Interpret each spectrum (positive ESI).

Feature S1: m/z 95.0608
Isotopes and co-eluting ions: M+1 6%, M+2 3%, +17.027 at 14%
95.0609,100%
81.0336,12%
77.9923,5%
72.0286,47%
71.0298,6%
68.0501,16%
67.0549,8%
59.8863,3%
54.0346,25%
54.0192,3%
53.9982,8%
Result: Neutral losses: HCN to 68.0501. Small ions: 68.0501 C4H6N+, 67.0549 C5H7+. RT 6.8 min. Energy setting: 35.

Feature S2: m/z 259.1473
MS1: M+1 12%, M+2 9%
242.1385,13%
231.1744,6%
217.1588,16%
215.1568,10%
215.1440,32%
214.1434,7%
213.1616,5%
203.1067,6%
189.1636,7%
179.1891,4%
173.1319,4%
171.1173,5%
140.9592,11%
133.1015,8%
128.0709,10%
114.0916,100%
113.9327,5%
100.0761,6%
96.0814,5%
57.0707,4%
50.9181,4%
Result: Small ions: 133.1015 C10H13+, 128.0709 C6H10NO2+, 114.0916 C6H12NO+, 100.0761 C5H10NO+, 96.0814 C6H10N+. RT 6.8 min. Energy setting: 35.

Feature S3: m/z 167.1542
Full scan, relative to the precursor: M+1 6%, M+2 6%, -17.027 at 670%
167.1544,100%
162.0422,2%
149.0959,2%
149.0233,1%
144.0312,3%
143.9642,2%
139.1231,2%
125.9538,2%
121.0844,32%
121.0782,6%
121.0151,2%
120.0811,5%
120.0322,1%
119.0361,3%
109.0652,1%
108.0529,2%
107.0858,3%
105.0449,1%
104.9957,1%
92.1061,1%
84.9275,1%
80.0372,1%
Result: Best ion formula, uncertain: C10H19N2+. RT 6.8 min. Energy setting: 35.

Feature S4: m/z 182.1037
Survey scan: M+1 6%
177.0264,4%
164.1068,3%
159.0762,4%
159.0159,5%
159.0077,7%
156.1428,3%
154.0103,11%
139.1230,10%
137.0459,100% [C5H5N4O+ loss of C2H7N]
136.0755,6%
136.0003,9%
135.9917,15%
126.9560,3%
123.0443,3%
117.9813,8%
103.0392,3%
99.9708,5%
83.9385,3%
56.9655,4%
Result: C7H12N5O+; most likely C7H11N5O as [M+H]+. No structure assigned. A better scan would help confirm this. (p = 0.77). RT 6.9 min. Energy setting: 35.

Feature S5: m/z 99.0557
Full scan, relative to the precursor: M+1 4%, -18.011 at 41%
99.0557,100% [precursor]
82.0532,16%
81.0453,2% [C4H5N2+ loss of H2O]
70.0028,1%
58.0658,2%
58.0295,1% [C2H4NO+ loss of C2H3N]
57.0455,15% [C2H5N2+ loss of C2H2O]
56.9655,1%
Result: Best ion formula, uncertain: C4H7N2O+. (p = 0.78). RT 6.9 min. Energy setting: 35.

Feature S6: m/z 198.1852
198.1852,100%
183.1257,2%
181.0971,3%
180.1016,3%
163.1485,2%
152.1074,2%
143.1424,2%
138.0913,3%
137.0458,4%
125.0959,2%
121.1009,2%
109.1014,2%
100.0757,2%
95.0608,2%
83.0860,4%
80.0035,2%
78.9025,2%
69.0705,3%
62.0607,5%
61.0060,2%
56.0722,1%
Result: Ion formula C12H24NO+; adduct and structure open. The spectrum may be mixed. RT 6.9 min. Energy setting: 35.

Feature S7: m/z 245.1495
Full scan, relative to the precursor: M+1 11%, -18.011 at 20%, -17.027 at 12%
245.1516,20% [precursor]
228.1229,13% [C11H18NO4+ loss of NH3]
218.9552,15%
210.1125,5% [C11H16NO3+ loss of H2O + NH3]
200.1282,9% [C10H18NO3+ loss of CH3NO]
182.9529,5%
182.1284,5%
173.0894,4%
171.1126,6% [C8H15N2O2+ loss of C3H6O2]
128.9536,15%
128.0709,9% [C6H10NO2+ loss of C5H11NO2]
125.1078,21% [C7H13N2+ loss of C4H8O4]
101.0601,6% [C5H9O2+ loss of C6H12N2O2]
100.0761,100% [C5H10NO+ loss of C6H11NO3]
85.8926,4%
55.9035,3%
Result: C11H21N2O4+; most likely C11H20N2O4 as [M+H]+. No structure assigned. (p = 0.70). RT 6.9 min. Energy setting: 35.

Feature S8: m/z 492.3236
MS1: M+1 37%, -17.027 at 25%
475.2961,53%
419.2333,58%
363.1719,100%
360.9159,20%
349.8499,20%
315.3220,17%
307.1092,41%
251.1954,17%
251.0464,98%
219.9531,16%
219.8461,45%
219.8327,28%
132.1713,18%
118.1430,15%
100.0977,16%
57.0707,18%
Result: Best ion formula, uncertain: C28H47NO4P+. A better scan would help confirm this. RT 6.9 min. Energy setting: 35.

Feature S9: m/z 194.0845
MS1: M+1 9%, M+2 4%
194.0847,100% [precursor]
149.0598,1%
147.0805,15%
141.0218,5%
135.0441,14%
123.0112,21% [C3H7O3S+ loss of C4H9N]
72.0815,62% [C4H10N+ loss of C3H6O3S]
71.0737,7%
70.0659,2%
59.0499,2%
58.0659,5% [C3H8N+ loss of C4H8O3S]
56.0502,1%
Result: Best ion formula, uncertain: C7H16NO3S+. (p = 0.77). RT 7.0 min. Energy setting: 35.

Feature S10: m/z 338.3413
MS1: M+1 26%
338.3416,100% [precursor]
321.3152,31% [C22H41O+ loss of NH3]
303.3045,16%
163.1484,6% [C12H19+ loss of C10H25NO]
149.1327,7% [C11H17+ loss of C11H27NO]
135.1169,10% [C10H15+]
121.1014,8% [C9H13+]
114.0917,9% [C6H12NO+]
111.1172,12% [C8H15+]
109.1015,10% [C8H13+]
100.0761,7% [C5H10NO+]
97.1017,24% [C7H13+]
97.0652,6% [C6H9O+]
95.0860,16% [C7H11+]
93.0704,6% [C7H9+]
85.1018,7% [C6H13+]
83.0862,26% [C6H11+]
81.0705,13% [C6H9+]
71.0863,12% [C5H11+]
69.0706,26% [C5H9+]
57.0707,18% [C4H9+]
55.0551,9% [C4H7+]
Result: C22H44NO+; most likely C22H43NO as [M+H]+. No structure assigned. Likely class: Fatty Acyls. (p = 0.94). RT 7.0 min. Energy setting: 35.

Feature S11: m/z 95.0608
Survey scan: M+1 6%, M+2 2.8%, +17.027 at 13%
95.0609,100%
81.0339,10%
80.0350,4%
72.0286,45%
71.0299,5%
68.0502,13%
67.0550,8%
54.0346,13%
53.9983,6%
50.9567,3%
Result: Neutral losses: HCN to 68.0502. RT 7.0 min. Energy setting: 35.

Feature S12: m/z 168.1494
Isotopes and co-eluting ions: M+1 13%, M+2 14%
168.1497,92% [precursor]
163.0202,8%
145.0275,5%
145.0096,9%
140.0040,2%
121.9936,3%
120.0327,3%
109.0764,100% [C6H9N2+ loss of C3H9N]
102.0222,4%
Result: C9H18N3+; most likely C9H17N3 as [M+H]+. No structure assigned. (p = 0.76). RT 7.1 min. Energy setting: 35.
Structure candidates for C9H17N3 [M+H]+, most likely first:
0.07 N-[2-(1H-imidazol-5-yl)ethyl]-N-methylpropan-2-amine, CC(C)N(C)CCc1cnc[nH]1
0.06 N-[2-(1H-imidazol-5-yl)ethyl]-N-methylpropan-1-amine, CCCN(C)CCc1cnc[nH]1
0.87 not listed

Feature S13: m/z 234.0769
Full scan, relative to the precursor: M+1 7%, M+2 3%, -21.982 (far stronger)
234.0770,100% [precursor]
220.0479,4%
218.1529,2%
210.8990,2%
187.8830,4%
186.0198,3%
178.1224,7%
163.0035,3%
147.0529,2%
144.9930,76% [C3H6NaO3S+ loss of C4H11NO]
128.9537,2%
112.0736,17% [C4H11NNaO+ loss of C3H6O3S]
Result: Tentatively C[N+](C)(CCO)CCCS(=O)(=O)[O-] (C7H17NO4S, [M+Na]+). Likely class: Organic sulfonic acids and derivatives. (p = 0.54). RT 7.1 min. Energy setting: 35.
Structure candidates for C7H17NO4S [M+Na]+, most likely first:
0.54 C[N+](C)(CCO)CCCS(=O)(=O)[O-]
0.46 not listed

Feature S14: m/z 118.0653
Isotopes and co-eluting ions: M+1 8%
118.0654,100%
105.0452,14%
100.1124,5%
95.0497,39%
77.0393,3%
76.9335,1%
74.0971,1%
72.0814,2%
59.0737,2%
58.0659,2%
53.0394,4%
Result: Best ion formula, uncertain: C8H8N+. RT 7.1 min. Energy setting: 35.

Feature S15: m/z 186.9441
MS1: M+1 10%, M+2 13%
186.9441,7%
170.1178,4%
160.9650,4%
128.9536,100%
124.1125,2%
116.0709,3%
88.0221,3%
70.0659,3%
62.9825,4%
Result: Reads as inorganic or metal-containing ion. (p = 0.80). RT 7.1 min. Energy setting: 35.

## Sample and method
Mass spectrometer: Q Exactive
Study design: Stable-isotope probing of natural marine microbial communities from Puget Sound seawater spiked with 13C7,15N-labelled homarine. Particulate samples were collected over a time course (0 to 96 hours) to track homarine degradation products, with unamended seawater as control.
Treatment: 13C7,15N-labelled homarine
Setting: Puget Sound seawater, 8 m depth, summer
Dose: 90 nM
Latitude and longitude as deposited: 48.15 N, 123.01 W
Time: 0 hours
Method: HILIC positive mode DDA
Material: marine particulate matter on filter
Title: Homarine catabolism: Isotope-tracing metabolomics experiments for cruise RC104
